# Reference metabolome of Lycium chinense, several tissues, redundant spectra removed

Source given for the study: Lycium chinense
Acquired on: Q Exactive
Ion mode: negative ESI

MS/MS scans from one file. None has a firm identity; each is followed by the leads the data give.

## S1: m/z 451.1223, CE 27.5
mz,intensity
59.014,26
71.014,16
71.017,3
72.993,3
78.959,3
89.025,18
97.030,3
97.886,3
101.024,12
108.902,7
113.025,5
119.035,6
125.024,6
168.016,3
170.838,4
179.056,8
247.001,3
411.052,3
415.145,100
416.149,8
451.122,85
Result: Fragments with one fitting formula: 125.024 C6H5O3-, 101.024 C4H5O3-, 89.025 C3H5O3-, 71.014 C3H3O2-, 59.014 C2H3O2-. Often a marker: 89.025 (lactate); isomers are possible.

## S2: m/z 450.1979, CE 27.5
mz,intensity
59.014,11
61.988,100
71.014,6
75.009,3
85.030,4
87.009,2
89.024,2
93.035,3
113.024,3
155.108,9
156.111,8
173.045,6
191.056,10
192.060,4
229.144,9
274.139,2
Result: Fragments with one fitting formula: 71.014 C3H3O2-, 59.014 C2H3O2-.

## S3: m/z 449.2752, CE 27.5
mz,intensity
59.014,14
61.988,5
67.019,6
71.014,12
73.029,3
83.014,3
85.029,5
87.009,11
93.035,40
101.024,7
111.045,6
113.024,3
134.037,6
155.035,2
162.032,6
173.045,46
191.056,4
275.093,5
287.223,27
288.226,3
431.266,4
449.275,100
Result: Losses from the precursor: C6H10O5 to 287.223. Fragments with one fitting formula: 113.024 C5H5O3-, 111.045 C6H7O2-, 101.024 C4H5O3-, 93.035 C6H5O-, 87.009 C3H3O3-, 85.029 C4H5O2-, 83.014 C4H3O2-, 73.029 C3H5O2-, 71.014 C3H3O2-, 67.019 C4H3O-, 59.014 C2H3O2-. Often a marker: 93.035 (phenolate); isomers are possible.

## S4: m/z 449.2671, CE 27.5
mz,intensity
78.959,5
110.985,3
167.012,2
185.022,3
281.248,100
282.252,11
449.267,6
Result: C22H42O7P-; most likely C22H43O7P as [M-H]-. No structure assigned.

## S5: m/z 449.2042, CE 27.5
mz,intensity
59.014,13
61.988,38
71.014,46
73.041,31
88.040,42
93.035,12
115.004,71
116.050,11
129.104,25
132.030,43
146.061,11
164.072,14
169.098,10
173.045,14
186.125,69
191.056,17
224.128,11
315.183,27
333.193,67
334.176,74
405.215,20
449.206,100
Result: Ion formula C21H29N4O7-; adduct and structure open. Likely class: Polypeptides. Estimated probability 1.00.
Assigned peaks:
m/z 59.014 C2H3O2-
m/z 71.014 C3H3O2-
m/z 73.041 C2H5N2O-
m/z 88.040 C3H6NO2-
m/z 93.035 C6H5O-
m/z 115.004 C4H3O4-
m/z 116.050 C8H6N-
m/z 129.104 C6H13N2O-
m/z 132.030 C4H6NO4-
m/z 146.061 C9H8NO-
m/z 164.072 C9H10NO2-
m/z 169.098 C8H13N2O2-
m/z 173.045 C7H9O5-
m/z 186.125 C8H16N3O2-
m/z 191.056 C7H11O6-
m/z 405.215 C20H29N4O5- (loss of CO2)
m/z 449.206 C21H29N4O7- (precursor)

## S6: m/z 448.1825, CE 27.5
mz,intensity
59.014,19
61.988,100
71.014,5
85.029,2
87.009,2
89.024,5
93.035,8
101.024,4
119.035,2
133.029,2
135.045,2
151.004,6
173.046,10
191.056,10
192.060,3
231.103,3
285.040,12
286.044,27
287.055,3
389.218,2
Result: Fragments with one fitting formula: 93.035 C6H5O-, 89.024 C3H5O3-, 59.014 C2H3O2-.

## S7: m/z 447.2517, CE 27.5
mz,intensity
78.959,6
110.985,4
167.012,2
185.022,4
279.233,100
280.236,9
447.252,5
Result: Tentatively CCCCCC=CCC=CCCCCCCCC(=O)OCC(O)COP(=O)(O)OC or a related isomer (C22H41O7P, [M-H]-). Likely class: Glycerophospholipids. Estimated probability 0.56.
Assigned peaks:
m/z 78.959 O3P-
m/z 110.985 CH4O4P-
m/z 279.233 C18H31O2-
m/z 447.252 C22H40O7P- (precursor)
Possible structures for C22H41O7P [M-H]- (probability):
CCCCCC=CCC=CCCCCCCCC(=O)OCC(O)COP(=O)(O)OC 56%
CCCCCC=CCC=CCCCCCCCC(=O)OC(CO)COP(=O)(O)OC (in silico) 6%
not listed 38%

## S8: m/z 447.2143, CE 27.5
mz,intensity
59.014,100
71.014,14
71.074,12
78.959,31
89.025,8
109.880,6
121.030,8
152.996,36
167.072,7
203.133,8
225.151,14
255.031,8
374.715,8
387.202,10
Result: Fragments with one fitting formula: 167.072 C9H11O3-, 89.025 C3H5O3-, 71.014 C3H3O2-, 59.014 C2H3O2-.

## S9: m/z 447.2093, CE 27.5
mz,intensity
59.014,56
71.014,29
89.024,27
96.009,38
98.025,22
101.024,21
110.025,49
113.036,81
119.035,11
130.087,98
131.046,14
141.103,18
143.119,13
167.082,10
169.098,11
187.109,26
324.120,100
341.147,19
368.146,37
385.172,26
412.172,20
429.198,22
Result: Losses from the precursor: H2O + NH3 to 412.172. Fragments with one fitting formula: 130.087 C6H12NO2-, 113.036 C4H5N2O2-, 110.025 C5H4NO2-, 101.024 C4H5O3-, 98.025 C4H4NO2-, 96.009 C4H2NO2-, 89.024 C3H5O3-, 71.014 C3H3O2-, 59.014 C2H3O2-. Often a marker: 89.024 (lactate); isomers are possible.

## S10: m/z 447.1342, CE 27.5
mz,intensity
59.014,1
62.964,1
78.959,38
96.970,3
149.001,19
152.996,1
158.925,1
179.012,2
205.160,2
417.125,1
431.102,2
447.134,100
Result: Tentative composition C19H29O8P2-. Estimated probability 0.57.
Assigned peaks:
m/z 78.959 O3P-
m/z 96.970 H2O4P-
m/z 149.001 C4H6O4P-
m/z 179.012 C5H8O5P-
m/z 205.160 C14H21O-
m/z 447.134 C19H29O8P2- (precursor)
Possible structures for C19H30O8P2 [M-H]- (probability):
CC(C)(C)c1ccc(OP2(=O)OCC3(COP(=O)(O)OC3)CO2)c(C(C)(C)C)c1 47%
not listed 53%

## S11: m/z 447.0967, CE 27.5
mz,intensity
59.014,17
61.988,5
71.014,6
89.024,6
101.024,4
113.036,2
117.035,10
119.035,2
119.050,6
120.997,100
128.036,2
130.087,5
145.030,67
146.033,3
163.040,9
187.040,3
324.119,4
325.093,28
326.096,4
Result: Tentative composition C18H23O11S-. Estimated probability 0.76.
Assigned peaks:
m/z 59.014 C2H3O2-
m/z 71.014 C3H3O2-
m/z 89.024 C3H5O3-
m/z 101.024 C4H5O3-
m/z 117.035 C8H5O-
m/z 119.050 C8H7O-
m/z 120.997 C3H5O3S-
m/z 145.030 C9H5O2-
m/z 163.040 C9H7O3-

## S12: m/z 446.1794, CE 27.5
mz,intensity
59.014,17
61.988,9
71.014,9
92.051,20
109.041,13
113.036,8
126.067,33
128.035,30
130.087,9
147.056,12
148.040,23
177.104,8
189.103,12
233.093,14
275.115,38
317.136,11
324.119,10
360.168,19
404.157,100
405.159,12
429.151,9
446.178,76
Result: C19H24N7O6-; most likely C19H25N7O6 as [M-H]-. No structure assigned. Likely class: Carboxylic acids and derivatives. Estimated probability 0.98.
Assigned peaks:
m/z 59.014 C2H3O2-
m/z 71.014 C3H3O2-
m/z 92.051 C6H6N-
m/z 109.041 C5H5N2O-
m/z 113.036 C4H5N2O2-
m/z 126.067 C5H8N3O-
m/z 128.035 C5H6NO3-
m/z 130.087 C6H12NO2-
m/z 147.056 C8H7N2O-
m/z 148.040 C8H6NO2-
m/z 177.104 C10H13N2O-
m/z 189.103 C11H13N2O-
m/z 233.093 C10H11N5O2-•
m/z 275.115 C13H15N4O3-
m/z 317.136 C11H19N5O6-•
m/z 360.168 C17H22N5O4- (loss of C2H2N2O2)
m/z 446.178 C19H24N7O6- (precursor)
Possible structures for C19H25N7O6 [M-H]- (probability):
NC1=NC2NCC(CNc3ccc(C(=O)NC(CCC(=O)O)C(=O)O)cc3)NC2C(=O)N1 37%
not listed 63%

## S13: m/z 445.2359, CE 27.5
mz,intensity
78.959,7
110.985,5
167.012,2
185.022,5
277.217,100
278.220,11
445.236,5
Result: C22H38O7P-; most likely C22H39O7P as [M-H]-. No structure assigned.

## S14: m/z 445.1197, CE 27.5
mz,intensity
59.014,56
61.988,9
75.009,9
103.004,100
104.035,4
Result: Tentative formulas, best first: C28H17N2O4- (score 0.79, explains 81%). Top candidate: [M-H]- of C28H18N2O4. Under C28H17N2O4-: assigned ions: 103.004 C3H3O4-, 75.009 C2H3O3-, 59.014 C2H3O2-.

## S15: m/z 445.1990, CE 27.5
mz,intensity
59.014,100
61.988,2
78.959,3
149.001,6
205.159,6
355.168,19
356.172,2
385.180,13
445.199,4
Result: Losses from the precursor: C2H4O2 to 385.180. Fragments with one fitting formula: 59.014 C2H3O2-.

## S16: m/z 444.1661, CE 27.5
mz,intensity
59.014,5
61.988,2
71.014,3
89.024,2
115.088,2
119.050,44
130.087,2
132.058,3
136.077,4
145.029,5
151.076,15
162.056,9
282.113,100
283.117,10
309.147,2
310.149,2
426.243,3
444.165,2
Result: C23H26NO8-; most likely C23H27NO8 as [M-H]-. No structure assigned.

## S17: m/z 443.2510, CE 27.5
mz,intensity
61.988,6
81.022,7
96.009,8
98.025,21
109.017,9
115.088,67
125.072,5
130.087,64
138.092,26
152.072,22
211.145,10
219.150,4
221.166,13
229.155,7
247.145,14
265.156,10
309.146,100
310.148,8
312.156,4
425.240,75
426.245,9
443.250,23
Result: Tentative composition C20H35N4O7-. Estimated probability 0.59.
Assigned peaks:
m/z 96.009 C4H2NO2-
m/z 98.025 C4H4NO2-
m/z 115.088 C5H11N2O-
m/z 125.072 C6H9N2O-
m/z 130.087 C6H12NO2-
m/z 138.092 C8H12NO-
m/z 152.072 C8H10NO2-
m/z 219.150 C13H19N2O-
m/z 221.166 C13H21N2O-
m/z 247.145 C14H19N2O2-
m/z 265.156 C14H21N2O3-
m/z 309.146 C15H21N2O5-
m/z 425.240 C20H33N4O6- (loss of H2O)
m/z 443.250 C20H35N4O7- (precursor)

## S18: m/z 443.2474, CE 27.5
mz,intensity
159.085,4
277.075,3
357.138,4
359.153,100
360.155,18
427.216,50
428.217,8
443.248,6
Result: Tentative formulas, best first: C23H39O6S- (score 0.88, explains 68%); C26H36ClN2O2- (score 0.11, explains 65%). Top candidate: [M-H]- of C23H40O6S. Under C23H39O6S-: assigned ions: 427.216 C22H35O6S-, 359.153 C17H27O6S-.

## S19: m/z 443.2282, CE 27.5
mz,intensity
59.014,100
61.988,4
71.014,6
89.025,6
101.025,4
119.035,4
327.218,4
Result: Tentative composition C22H35O9-. Estimated probability 0.77.
Assigned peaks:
m/z 59.014 C2H3O2-
m/z 71.014 C3H3O2-
m/z 89.025 C3H5O3-
m/z 101.025 C4H5O3-

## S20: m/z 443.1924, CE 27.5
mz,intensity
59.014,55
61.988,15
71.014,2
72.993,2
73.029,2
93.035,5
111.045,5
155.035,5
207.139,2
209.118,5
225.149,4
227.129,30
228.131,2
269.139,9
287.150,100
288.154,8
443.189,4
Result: Tentative composition C21H31O10-. Estimated probability 0.83.
Assigned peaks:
m/z 59.014 C2H3O2-
m/z 93.035 C6H5O-
m/z 111.045 C6H7O2-
m/z 155.035 C7H7O4-
m/z 209.118 C12H17O3-
m/z 227.129 C12H19O4-
m/z 287.150 C14H23O6-
m/z 443.189 C21H31O10- (precursor)

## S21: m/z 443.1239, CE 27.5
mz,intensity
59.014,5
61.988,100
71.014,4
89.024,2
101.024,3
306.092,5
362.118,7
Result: Tentative formulas, best first: C17H23N4O8S- (score 0.40, explains 100%).

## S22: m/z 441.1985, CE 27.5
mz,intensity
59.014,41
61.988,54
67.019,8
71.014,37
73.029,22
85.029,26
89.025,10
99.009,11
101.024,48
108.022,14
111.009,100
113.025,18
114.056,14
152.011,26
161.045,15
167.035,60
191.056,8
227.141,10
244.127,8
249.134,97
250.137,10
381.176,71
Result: Tentative composition C18H33O12-. Estimated probability 0.82.
Assigned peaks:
m/z 59.014 C2H3O2-
m/z 67.019 C4H3O-
m/z 71.014 C3H3O2-
m/z 73.029 C3H5O2-
m/z 85.029 C4H5O2-
m/z 89.025 C3H5O3-
m/z 99.009 C4H3O3-
m/z 101.024 C4H5O3-
m/z 108.022 C6H4O2-•
m/z 111.009 C5H3O3-
m/z 113.025 C5H5O3-
m/z 152.011 C7H4O4-•
m/z 161.045 C6H9O5-
m/z 167.035 C8H7O4-
m/z 191.056 C7H11O6-
m/z 249.134 C11H21O6-
